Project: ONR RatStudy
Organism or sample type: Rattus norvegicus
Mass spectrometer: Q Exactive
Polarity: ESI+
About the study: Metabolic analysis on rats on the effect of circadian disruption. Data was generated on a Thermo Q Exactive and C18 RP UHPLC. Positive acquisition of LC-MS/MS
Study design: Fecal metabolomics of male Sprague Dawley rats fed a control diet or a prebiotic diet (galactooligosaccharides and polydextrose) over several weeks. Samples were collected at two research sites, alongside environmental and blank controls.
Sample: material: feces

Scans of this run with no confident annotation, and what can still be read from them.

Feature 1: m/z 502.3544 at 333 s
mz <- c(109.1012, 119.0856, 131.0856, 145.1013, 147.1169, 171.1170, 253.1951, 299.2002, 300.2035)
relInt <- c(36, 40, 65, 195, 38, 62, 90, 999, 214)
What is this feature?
Small ions: 171.1170 C13H15+, 145.1013 C11H13+, 131.0856 C10H11+. Formula: undetermined. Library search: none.

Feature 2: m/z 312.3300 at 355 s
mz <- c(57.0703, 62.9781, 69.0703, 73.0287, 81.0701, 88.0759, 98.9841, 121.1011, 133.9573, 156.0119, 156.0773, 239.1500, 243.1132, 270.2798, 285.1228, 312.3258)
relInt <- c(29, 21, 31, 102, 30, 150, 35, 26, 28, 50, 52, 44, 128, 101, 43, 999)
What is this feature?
Small ions: 88.0759 C4H10NO+, 81.0701 C6H9+, 73.0287 C3H5O2+, 69.0703 C5H9+, 57.0703 C4H9+. Formula: undetermined. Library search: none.

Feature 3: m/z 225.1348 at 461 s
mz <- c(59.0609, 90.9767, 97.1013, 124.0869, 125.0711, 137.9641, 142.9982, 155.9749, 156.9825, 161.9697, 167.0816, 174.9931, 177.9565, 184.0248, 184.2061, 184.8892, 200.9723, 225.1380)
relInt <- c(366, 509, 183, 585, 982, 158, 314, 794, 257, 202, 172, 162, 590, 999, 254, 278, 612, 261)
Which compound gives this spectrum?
Tentative composition C10H17N4O2+. This ion alone may not settle the call. Some main peaks are unassigned, so the spectrum may be mixed.
